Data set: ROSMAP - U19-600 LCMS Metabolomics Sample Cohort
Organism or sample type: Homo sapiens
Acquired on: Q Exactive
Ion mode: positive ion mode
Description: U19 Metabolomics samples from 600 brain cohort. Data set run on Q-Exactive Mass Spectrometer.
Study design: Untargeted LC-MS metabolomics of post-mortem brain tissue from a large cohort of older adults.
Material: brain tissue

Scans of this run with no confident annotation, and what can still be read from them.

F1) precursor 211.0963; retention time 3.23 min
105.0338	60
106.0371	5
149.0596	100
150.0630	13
Likely 2-(2-Hydroxyethoxy)ethyl benzoate, O=C(OCCOCCO)c1ccccc1 (C11H14O4, [M+H]+). Class: Benzene and substituted derivatives. Estimated probability 0.76.
Fragment ions: 105.0338 C7H5O+ benzoyl | 149.0596 C9H9O2+ (piece *CCOC(=O)c1ccccc1)
Candidates for C11H14O4 [M+H]+, with the chance of each: 2-(2-Hydroxyethoxy)ethyl benzoate, O=C(OCCOCCO)c1ccccc1 (0.76) | something else (0.24)

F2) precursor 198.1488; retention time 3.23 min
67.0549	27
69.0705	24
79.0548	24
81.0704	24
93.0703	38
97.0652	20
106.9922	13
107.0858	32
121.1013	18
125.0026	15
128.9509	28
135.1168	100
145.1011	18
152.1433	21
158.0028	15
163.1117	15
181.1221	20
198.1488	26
Ion formula probably C11H20NO2+. Estimated probability 0.88.
Fragment ions: 67.0549 C5H7+ | 69.0705 C5H9+ | 79.0548 C6H7+ | 81.0704 C6H9+ | 93.0703 C7H9+ | 97.0652 C6H9O+ | 107.0858 C8H11+ | 121.1013 C9H13+ | 135.1168 C10H15+ | 145.1011 C11H13+ | 152.1433 C10H18N+ | 163.1117 C11H15O+ | 181.1221 C11H17O2+ | 198.1488 C11H20NO2+ (precursor)

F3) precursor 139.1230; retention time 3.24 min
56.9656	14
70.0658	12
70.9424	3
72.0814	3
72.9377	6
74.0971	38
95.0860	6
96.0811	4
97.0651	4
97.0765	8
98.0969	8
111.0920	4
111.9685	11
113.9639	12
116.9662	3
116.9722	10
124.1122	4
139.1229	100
Ion formula probably C8H15N2+. This spectrum alone may not be enough to confirm it. Estimated probability 0.73.
Fragment ions: 70.0658 C4H8N+ | 72.0814 C4H10N+ | 74.0971 C4H12N+ | 95.0860 C7H11+ | 96.0811 C6H10N+ | 97.0765 C5H9N2+ | 98.0969 C6H12N+ | 111.0920 C6H11N2+ | 139.1229 C8H15N2+ (precursor)

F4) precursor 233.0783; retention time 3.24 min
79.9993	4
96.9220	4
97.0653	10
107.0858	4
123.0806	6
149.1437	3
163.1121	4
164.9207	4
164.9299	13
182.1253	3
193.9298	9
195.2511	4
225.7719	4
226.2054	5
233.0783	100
Composition C11H14NaO4+; not identified further. This scan alone may not settle the call.

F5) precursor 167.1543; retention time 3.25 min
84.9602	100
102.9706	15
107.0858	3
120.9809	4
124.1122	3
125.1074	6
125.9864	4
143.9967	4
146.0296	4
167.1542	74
Ion formula probably C10H19N2+. This spectrum alone may not be enough to confirm it. Much of the strong signal is not assigned to this ion.

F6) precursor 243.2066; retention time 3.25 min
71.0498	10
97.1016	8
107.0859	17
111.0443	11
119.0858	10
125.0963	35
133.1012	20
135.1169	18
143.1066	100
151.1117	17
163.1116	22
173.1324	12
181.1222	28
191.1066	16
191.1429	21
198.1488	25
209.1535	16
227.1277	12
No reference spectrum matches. Tentative formulas, best first: C13H27N2O2+ 0.16. Neutral losses: C2H7N to 198.1488. Fragments with one fitting formula: 143.1066 C8H15O2+, 135.1169 C10H15+, 125.0963 C8H13O+, 97.1016 C7H13+.

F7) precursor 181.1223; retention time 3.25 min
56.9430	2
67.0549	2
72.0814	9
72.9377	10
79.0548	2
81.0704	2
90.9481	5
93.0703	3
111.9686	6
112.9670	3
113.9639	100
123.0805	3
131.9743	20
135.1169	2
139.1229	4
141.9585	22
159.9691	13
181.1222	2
Ion formula probably C11H17O2+. Another ion of the same compound would help confirm this. Much of the strong signal is not assigned to this ion.

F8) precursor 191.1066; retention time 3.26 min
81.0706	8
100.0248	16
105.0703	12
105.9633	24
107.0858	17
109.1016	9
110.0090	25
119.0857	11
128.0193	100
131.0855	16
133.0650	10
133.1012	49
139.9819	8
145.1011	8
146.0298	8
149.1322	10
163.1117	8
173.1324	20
Composition C12H15O2+; not identified further. This scan alone may not settle the call. Much of the strong signal is not assigned to this ion.

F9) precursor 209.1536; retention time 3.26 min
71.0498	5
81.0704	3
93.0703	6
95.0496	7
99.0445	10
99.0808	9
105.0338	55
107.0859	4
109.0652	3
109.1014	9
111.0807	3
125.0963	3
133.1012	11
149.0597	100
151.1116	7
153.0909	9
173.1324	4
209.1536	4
C13H21O2+; most likely C13H20O2 as [M+H]+. No structure assigned. Much of the strong signal is not assigned to this ion.

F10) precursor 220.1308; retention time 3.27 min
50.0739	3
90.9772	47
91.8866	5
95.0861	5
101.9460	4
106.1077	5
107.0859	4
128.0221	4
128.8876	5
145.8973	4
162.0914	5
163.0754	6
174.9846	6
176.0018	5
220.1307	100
Reads as inorganic or metal-containing ion. This scan alone may not settle the call. Estimated probability 0.78.

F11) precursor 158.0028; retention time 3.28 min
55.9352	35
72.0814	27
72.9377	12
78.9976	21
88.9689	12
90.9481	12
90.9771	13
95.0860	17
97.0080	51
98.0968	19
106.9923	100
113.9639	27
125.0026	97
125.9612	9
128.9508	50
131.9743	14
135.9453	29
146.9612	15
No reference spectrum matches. No formula scored well.

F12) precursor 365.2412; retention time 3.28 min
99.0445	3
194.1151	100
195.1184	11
Ion formula probably C18H34N2NaO4+. This scan alone may not settle the call. Estimated probability 0.79.
Fragment ions: 194.1151 C9H17NNaO2+

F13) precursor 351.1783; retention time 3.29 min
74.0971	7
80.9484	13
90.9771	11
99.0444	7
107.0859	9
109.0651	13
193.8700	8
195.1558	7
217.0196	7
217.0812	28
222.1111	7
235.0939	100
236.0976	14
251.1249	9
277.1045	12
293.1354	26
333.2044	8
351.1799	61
C17H28NaO6+; most likely C17H28O6 as [M+Na]+. No structure assigned. Estimated probability 0.82.
Fragment ions: 99.0444 C5H7O2+ | 107.0859 C8H11+ | 109.0651 C7H9O+ | 235.0939 C11H16NaO4+ | 251.1249 C12H20NaO4+ | 277.1045 C13H18NaO5+ | 293.1354 C14H22NaO5+ | 351.1799 C17H28NaO6+ (precursor)

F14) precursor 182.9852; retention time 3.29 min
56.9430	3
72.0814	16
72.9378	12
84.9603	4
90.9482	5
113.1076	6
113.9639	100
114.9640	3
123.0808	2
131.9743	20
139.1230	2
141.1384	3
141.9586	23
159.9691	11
Reads as inorganic or metal-containing ion. Estimated probability 0.80.

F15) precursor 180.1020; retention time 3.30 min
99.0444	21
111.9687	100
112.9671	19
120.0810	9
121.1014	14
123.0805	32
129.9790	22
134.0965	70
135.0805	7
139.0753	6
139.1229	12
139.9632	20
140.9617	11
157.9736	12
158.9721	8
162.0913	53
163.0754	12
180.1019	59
C10H14NO2+; most likely C10H13NO2 as [M+H]+. No structure assigned. Estimated probability 0.91.
Fragment ions: 99.0444 C5H7O2+ | 120.0810 C8H10N+ | 121.1014 C9H13+ | 123.0805 C8H11O+ | 134.0965 C9H12N+ | 135.0805 C9H11O+ | 139.0753 C8H11O2+ | 162.0913 C10H12NO+ | 163.0754 C10H11O2+ | 180.1019 C10H14NO2+ (precursor)

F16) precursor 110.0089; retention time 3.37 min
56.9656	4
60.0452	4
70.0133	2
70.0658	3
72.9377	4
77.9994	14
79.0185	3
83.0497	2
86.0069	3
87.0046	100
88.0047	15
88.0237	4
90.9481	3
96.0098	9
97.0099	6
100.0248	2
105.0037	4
Reads as magnesium adduct ion (MgC3H4NO2+). Estimated probability 0.94.

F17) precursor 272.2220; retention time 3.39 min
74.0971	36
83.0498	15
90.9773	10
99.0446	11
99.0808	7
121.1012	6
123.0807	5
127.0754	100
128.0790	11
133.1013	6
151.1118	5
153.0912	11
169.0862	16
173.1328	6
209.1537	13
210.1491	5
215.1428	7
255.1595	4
Ion formula probably C15H30NO3+. Estimated probability 0.70.
Fragment ions: 83.0498 C5H7O+ | 99.0446 C5H7O2+ | 99.0808 C6H11O+ | 121.1012 C9H13+ | 123.0807 C8H11O+ | 127.0754 C7H11O2+ | 133.1013 C10H13+ | 173.1328 C13H17+ | 209.1537 C13H21O2+ | 210.1491 C12H20NO2+

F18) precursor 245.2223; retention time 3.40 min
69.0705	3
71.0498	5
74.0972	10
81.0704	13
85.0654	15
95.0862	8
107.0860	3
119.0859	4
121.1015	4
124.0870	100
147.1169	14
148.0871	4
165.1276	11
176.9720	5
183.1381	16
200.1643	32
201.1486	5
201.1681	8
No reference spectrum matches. No formula scored well. Neutral losses: C2H7N to 200.1643.

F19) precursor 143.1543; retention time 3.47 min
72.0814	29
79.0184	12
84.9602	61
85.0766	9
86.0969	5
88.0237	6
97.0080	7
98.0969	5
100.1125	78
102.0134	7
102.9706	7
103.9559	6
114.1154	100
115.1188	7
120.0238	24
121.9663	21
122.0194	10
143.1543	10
C8H19N2+; most likely C8H18N2 as [M+H]+. No structure assigned. Estimated probability 0.74.
Fragment ions: 72.0814 C4H10N+ | 85.0766 C4H9N2+ | 86.0969 C5H12N+ | 98.0969 C6H12N+ | 100.1125 C6H14N+ | 143.1543 C8H19N2+ (precursor)

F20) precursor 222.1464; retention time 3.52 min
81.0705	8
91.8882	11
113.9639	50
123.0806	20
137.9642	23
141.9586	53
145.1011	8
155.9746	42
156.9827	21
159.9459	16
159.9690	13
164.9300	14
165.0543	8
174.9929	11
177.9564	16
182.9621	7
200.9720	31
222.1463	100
Reads as inorganic or metal-containing ion. Estimated probability 0.80.

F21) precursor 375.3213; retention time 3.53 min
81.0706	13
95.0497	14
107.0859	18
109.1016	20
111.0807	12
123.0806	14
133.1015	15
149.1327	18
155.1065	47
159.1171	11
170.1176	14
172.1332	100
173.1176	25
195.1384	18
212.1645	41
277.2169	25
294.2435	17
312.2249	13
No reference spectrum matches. Tentative formulas, best first: C20H43N2O4+ 0.40. Fragments with one fitting formula: 173.1176 C9H17O3+, 172.1332 C9H18NO2+, 170.1176 C9H16NO2+, 159.1171 C12H15+, 155.1065 C9H15O2+, 149.1327 C11H17+, 133.1015 C10H13+, 123.0806 C8H11O+, 111.0807 C7H11O+, 109.1016 C8H13+, 107.0859 C8H11+.

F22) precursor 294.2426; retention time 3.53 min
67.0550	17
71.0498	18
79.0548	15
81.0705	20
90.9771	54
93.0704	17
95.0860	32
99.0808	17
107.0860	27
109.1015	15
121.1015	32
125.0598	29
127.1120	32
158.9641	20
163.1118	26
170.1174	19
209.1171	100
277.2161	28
C18H32NO2+; most likely C18H28O2 as [M+NH4]+. No structure assigned. Estimated probability 0.71.
Fragment ions: 67.0550 C5H7+ | 71.0498 C4H7O+ | 79.0548 C6H7+ | 81.0705 C6H9+ | 93.0704 C7H9+ | 95.0860 C7H11+ | 99.0808 C6H11O+ | 107.0860 C8H11+ | 109.1015 C8H13+ | 121.1015 C9H13+ | 125.0598 C7H9O2+ | 127.1120 C8H15O+ | 163.1118 C11H15O+ | 170.1174 C9H16NO2+ | 277.2161 C18H29O2+

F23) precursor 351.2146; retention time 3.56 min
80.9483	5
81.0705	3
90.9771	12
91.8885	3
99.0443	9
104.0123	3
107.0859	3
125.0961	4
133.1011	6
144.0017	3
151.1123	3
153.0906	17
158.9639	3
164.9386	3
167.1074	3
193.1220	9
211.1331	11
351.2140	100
Ion formula probably C18H32NaO5+. Another ion of the same compound would help confirm this. Estimated probability 0.81.
Fragment ions: 81.0705 C6H9+ | 99.0443 C5H7O2+ | 107.0859 C8H11+ | 125.0961 C8H13O+ | 133.1011 C10H13+ | 151.1123 C10H15O+ | 153.0906 C9H13O2+ | 167.1074 C10H15O2+ | 193.1220 C12H17O2+ | 211.1331 C12H19O3+ | 351.2140 C18H32NaO5+ (precursor)

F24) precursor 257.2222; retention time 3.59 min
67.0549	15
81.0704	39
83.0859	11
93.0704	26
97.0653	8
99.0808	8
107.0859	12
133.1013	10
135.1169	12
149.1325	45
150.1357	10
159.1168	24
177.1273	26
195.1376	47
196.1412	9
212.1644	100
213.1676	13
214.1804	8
Ion formula probably C14H29N2O2+. Another ion of the same compound would help confirm this. Estimated probability 0.79.
Fragment ions: 67.0549 C5H7+ | 81.0704 C6H9+ | 83.0859 C6H11+ | 93.0704 C7H9+ | 97.0653 C6H9O+ | 99.0808 C6H11O+ | 107.0859 C8H11+ | 133.1013 C10H13+ | 135.1169 C10H15+ | 149.1325 C11H17+ | 212.1644 C12H22NO2+ | 214.1804 C12H24NO2+

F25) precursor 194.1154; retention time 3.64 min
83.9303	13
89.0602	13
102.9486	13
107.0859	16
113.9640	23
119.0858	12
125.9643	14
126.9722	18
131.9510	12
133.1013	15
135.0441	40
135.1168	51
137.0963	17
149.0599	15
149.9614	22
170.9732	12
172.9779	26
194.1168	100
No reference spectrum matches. No formula scored well. Fragments with one fitting formula: 89.0602 C4H9O2+. Possible markers: 89.0602 (polyethylene glycol unit).
